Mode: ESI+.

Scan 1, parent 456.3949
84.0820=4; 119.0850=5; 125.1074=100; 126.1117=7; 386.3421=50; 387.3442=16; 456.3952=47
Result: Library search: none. Tentative formulas, best first: C29H50N3O+ 0.28. Low-mass fragments fit 125.1074 C7H13N2+. Retention 511 s.

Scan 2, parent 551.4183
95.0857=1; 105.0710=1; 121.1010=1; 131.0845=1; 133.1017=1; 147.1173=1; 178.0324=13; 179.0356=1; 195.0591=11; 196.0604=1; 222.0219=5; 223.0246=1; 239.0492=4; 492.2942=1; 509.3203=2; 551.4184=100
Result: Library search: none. No confident formula. Low-mass fragments fit 133.1017 C10H13+, 121.1010 C9H13+. Retention 511 s.

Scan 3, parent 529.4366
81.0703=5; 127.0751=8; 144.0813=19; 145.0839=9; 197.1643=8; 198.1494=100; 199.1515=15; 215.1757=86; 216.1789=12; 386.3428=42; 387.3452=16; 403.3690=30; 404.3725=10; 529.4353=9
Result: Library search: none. Tentative formulas, best first: C33H57N2O3+ 0.55. If right, neutral C33H56N2O3, [M+H]+. Under C33H57N2O3+: peaks explained: 403.3690 C26H47N2O+, 386.3428 C26H44NO+, 215.1757 C11H23N2O2+, 198.1494 C11H20NO2+, 144.0813 C10H10N+, 127.0751 C7H11O2+, 81.0703 C6H9+. Retention 511 s.

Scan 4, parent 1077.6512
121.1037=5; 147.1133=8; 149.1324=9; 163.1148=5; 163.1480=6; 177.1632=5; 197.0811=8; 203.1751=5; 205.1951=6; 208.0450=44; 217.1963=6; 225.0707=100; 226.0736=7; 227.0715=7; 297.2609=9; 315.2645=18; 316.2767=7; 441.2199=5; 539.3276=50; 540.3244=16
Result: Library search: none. No confident formula. Low-mass fragments fit 163.1480 C12H19+, 149.1324 C11H17+, 147.1133 C6H15N2O2+. Retention 515 s.

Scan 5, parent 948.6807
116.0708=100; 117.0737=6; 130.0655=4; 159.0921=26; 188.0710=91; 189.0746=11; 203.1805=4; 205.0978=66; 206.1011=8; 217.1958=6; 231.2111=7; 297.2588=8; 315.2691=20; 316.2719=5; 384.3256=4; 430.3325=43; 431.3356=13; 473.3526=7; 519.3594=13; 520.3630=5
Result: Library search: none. No confident formula. Low-mass fragments fit 159.0921 C10H11N2+, 116.0708 C5H10NO2+. Retention 521 s.

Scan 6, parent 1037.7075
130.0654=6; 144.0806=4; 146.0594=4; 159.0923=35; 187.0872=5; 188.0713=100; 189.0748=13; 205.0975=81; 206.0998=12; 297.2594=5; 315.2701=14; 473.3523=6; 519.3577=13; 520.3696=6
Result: Tentative composition C66H93N4O6+. This ion alone may not settle the call. Estimated probability 0.58. Retention 522 s.
Peak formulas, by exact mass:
473.3523 C32H45N2O+
315.2701 C22H35O+
297.2594 C22H33+
205.0975 C11H13N2O2+
188.0713 C11H10NO2+
187.0872 C11H11N2O+
159.0923 C10H11N2+
144.0806 C10H10N+
130.0654 C9H8N+

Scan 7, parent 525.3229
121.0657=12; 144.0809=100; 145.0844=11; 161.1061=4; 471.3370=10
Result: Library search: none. No confident formula. Low-mass fragments fit 144.0809 C10H10N+, 121.0657 C8H9O+. Retention 523 s.

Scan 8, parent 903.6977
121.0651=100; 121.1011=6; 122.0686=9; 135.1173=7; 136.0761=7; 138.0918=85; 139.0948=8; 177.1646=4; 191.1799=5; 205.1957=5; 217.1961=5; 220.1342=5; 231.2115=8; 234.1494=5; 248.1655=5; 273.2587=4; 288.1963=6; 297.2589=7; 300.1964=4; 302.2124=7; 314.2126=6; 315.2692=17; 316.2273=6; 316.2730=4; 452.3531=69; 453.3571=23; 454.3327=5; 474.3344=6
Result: Ion C60H91N2O4+, likely [2M+H]+ of C30H45NO2; structure open. This ion alone may not settle the call. Estimated probability 0.81. Retention 524 s.
Peak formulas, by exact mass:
454.3327 C29H44NO3+
452.3531 C30H46NO2+
316.2273 C20H30NO2+
315.2692 C22H35O+
314.2126 C20H28NO2+
302.2124 C19H28NO2+
300.1964 C19H26NO2+
297.2589 C22H33+
288.1963 C18H26NO2+
273.2587 C20H33+
248.1655 C15H22NO2+
234.1494 C14H20NO2+
231.2115 C17H27+
220.1342 C13H18NO2+
217.1961 C16H25+
205.1957 C15H25+
191.1799 C14H23+
177.1646 C13H21+
138.0918 C8H12NO+
136.0761 C8H10NO+
135.1173 C10H15+
121.1011 C9H13+
121.0651 C8H9O+

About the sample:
Instrument: maXis
Preparation in this study: Fatty acids chemically coupled to amines; crude mixtures analysed by LC-MS/MS on a Bruker maXis Q-ToF in positive mode, Kinetex polar C18 column, water/acetonitrile with 0.1% formic acid gradient.
Run type: standard
Method: LC-MS/MS positive mode, maXis Q-ToF
Material: synthetic N-acyl amide mixture from C22:4 fatty acid
Project: Synthetic mixtures of acyl amides
Tags: acyl amides, lipid
Repository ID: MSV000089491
